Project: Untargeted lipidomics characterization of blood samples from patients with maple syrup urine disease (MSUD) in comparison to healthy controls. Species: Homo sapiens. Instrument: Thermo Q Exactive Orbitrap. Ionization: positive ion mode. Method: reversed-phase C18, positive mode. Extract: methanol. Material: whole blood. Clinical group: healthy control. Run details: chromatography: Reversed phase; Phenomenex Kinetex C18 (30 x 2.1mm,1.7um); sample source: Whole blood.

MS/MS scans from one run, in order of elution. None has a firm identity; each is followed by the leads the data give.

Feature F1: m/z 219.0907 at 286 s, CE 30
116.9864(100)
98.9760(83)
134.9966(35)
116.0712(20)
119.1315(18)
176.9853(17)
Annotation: Probably not a sample metabolite as such: calcium adduct ion, CaC8H19O4+. This scan alone may not settle the call. The spectrum may be mixed.

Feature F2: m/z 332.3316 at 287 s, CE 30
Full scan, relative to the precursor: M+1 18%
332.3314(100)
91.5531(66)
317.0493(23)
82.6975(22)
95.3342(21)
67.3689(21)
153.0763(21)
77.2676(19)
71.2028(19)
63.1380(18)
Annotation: Ion formula C23H42N+; adduct and structure open. This scan alone may not settle the call. Some main peaks are unassigned, so the spectrum may be mixed.

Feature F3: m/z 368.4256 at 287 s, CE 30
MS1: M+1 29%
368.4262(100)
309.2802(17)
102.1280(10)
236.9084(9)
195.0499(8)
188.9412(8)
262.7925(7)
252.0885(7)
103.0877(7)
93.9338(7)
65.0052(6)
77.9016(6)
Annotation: Tentative composition C25H54N+. This scan alone may not settle the call.

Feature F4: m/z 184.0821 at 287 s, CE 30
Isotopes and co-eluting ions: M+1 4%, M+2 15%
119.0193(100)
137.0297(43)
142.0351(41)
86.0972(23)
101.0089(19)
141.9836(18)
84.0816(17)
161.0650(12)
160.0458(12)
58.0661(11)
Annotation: Neutral losses: C3H6 to 142.0351.

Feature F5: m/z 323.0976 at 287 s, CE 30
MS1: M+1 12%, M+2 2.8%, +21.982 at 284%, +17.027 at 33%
161.0447(100) C6H9O5+
113.0237(57) C5H5O3+
179.9632(21)
298.3311(21)
92.0389(20)
236.1308(19)
63.0348(16)
Annotation: Tentative composition C12H19O10+. This scan alone may not settle the call.

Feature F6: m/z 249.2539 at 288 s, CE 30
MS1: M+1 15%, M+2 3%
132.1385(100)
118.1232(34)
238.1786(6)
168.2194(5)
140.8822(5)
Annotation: Not annotated.

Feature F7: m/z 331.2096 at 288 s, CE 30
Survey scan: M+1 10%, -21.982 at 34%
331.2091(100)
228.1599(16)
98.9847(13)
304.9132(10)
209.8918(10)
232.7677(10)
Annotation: Tentative composition C15H32NaO6+. This ion alone may not settle the call.

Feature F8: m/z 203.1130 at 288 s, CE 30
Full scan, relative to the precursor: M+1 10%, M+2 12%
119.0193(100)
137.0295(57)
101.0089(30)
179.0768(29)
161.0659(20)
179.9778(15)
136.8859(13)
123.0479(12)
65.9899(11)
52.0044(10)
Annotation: Probably not a sample metabolite as such: magnesium adduct ion, MgC8H19O4+.

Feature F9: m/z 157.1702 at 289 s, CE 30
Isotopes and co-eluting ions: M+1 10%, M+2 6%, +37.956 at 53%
157.1701(100) C9H21N2+ (precursor)
101.1077(3) C5H13N2+ (loss of C4H8)
95.9305(2)
Annotation: Tentative composition C9H21N2+. This scan alone may not settle the call.

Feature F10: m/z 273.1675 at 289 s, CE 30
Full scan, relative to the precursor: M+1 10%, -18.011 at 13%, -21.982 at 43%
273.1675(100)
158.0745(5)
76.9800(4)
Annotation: Tentative composition C12H26NaO5+. This ion alone may not settle the call.

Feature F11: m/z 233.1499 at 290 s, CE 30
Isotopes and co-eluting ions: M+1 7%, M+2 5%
130.0864(100) C6H12NO2+
233.1498(38) C10H21N2O4+ (precursor)
113.0843(13)
205.2426(7)
162.0723(7)
81.9050(7)
Annotation: Tentative composition C10H21N2O4+.
Possible structures for C10H20N2O4 [M+H]+ (probability): Ethylenediamine-N,N'-di-a-butyric acid, CCC(NCCNC(CC)C(=O)O)C(=O)O (0.12); not listed (0.88)

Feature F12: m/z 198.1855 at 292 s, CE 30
198.1857(100) C12H24NO+ (precursor)
138.1280(97) C9H16N+ (loss of C3H8O)
70.0660(64) C4H8N+
123.0807(60)
100.0762(29) C5H10NO+ (loss of C7H14)
87.0221(26)
Annotation: Tentative composition C12H24NO+. The spectrum may be mixed.

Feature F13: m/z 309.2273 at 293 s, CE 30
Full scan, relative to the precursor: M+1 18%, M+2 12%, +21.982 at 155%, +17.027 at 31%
59.0502(100) C3H7O+
97.9525(17)
299.3247(16)
131.8440(15)
96.0125(14)
56.0746(12)
Annotation: [M+H]+ of C15H32O6, probably PPG (5), CC(O)COC(C)COC(C)COC(C)COC(C)CO.
Possible structures for C15H32O6 [M+H]+ (probability): PPG (5), CC(O)COC(C)COC(C)COC(C)COC(C)CO (0.72); not listed (0.28)

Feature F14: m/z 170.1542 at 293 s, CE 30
170.1536(100) C10H20NO+ (precursor)
86.0971(12) C5H12N+ (loss of C5H8O)
141.1273(11) C9H17O+ (loss of CH3N)
98.1305(10)
123.1173(10) C9H15+ (loss of CH5NO)
109.1023(9) C8H13+ (loss of C2H7NO)
84.0814(8) C5H10N+ (loss of C5H10O)
Annotation: Tentative composition C10H20NO+. The spectrum may be mixed.
Possible structures for C10H19NO [M+H]+ (probability): 1-aminodec-9-en-3-one, C=CCCCCCC(=O)CCN (0.39); not listed (0.61)

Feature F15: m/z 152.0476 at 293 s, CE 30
152.0474(100) C6H11KNO+ (precursor)
59.0740(22)
58.0661(11) C3H8N+ (loss of C3H3KO)
124.0756(6)
Annotation: Tentative composition C6H11KNO+. This ion alone may not settle the call. The spectrum may be mixed.

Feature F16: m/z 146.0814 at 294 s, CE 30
72.0819(100) C4H10N+ (loss of C2H2O3)
146.0810(38) C6H12NO3+ (precursor)
86.0973(36)
81.0342(25) C5H5O+ (loss of CH7NO2)
110.0607(23) C6H8NO+ (loss of 2 H2O)
112.1125(23)
128.0711(21) C6H10NO2+ (loss of H2O)
129.1388(18)
58.0660(14) C3H8N+ (loss of C3H4O3)
85.0678(12)
Annotation: C6H12NO3+; most likely C6H11NO3 as [M+H]+. No structure assigned. The spectrum may be mixed.

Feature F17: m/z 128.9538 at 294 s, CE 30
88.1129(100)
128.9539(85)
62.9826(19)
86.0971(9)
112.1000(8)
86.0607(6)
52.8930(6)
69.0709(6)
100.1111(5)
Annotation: No confident match or formula.

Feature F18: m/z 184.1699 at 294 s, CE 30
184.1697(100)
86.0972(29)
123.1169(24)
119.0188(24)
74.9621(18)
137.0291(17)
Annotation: Tentative composition C11H22NO+. The spectrum may be mixed.

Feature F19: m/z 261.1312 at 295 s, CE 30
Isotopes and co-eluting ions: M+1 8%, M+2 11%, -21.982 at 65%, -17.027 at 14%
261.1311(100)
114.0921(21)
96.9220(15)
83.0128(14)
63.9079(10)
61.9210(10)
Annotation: Ion formula C10H22NaO6+; adduct and structure open. This ion alone may not settle the call.

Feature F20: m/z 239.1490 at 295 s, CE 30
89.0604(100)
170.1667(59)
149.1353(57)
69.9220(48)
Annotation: Tentatively pentaethylene glycol, OCCOCCOCCOCCOCCO (C10H22O6, [M+H]+). Some main peaks are unassigned, so the spectrum may be mixed. The spectrum may be mixed.

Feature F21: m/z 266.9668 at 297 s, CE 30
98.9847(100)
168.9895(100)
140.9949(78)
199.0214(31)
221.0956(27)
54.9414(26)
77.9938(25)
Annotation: Ion formula C3H9O10P2+; adduct and structure open. This scan alone may not settle the call. The spectrum may be mixed.

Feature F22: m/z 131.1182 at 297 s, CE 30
131.1182(100) C6H15N2O+ (precursor)
75.1005(8)
74.0973(5) C4H12N+ (loss of C2H3NO)
88.0765(5) C4H10NO+ (loss of C2H5N)
57.0707(5) C4H9+ (loss of C2H6N2O)
58.0743(4)
71.0500(4) C4H7O+ (loss of C2H8N2)
89.0711(3) C3H9N2O+ (loss of C3H6)
68.9761(3)
66.9793(3)
Annotation: C6H15N2O+; most likely C6H14N2O as [M+H]+. No structure assigned. The spectrum may be mixed.

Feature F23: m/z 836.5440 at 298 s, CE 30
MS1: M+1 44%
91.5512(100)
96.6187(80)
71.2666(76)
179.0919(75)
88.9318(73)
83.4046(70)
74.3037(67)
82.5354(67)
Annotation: Tentative composition C46H79NO10P+. This scan alone may not settle the call. Some main peaks are unassigned, so the spectrum may be mixed.

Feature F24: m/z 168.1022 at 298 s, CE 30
108.0449(100) C6H6NO+ (loss of C3H8O)
109.0653(85) C7H9O+ (loss of C2H5NO)
123.0805(73) C8H11O+ (loss of CH3NO)
168.1016(67) C9H14NO2+ (precursor)
86.0973(43) C5H12N+ (loss of C4H2O2)
126.0918(38) C7H12NO+ (loss of C2H2O)
91.8978(33)
63.9921(29)
Annotation: Tentative composition C9H14NO2+. The spectrum may be mixed.
Possible structures for C9H13NO2 [M+H]+ (probability): Azaspirodecanedione, O=C1CC2(CCCC2)CC(=O)N1 (0.15); not listed (0.85)

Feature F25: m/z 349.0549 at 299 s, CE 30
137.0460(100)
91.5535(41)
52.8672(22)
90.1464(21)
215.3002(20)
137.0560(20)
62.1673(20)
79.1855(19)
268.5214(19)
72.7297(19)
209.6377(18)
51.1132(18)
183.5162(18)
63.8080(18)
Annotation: Tentative composition C10H14N4O8P+. This scan alone may not settle the call. Some main peaks are unassigned, so the spectrum may be mixed. The spectrum may be mixed.
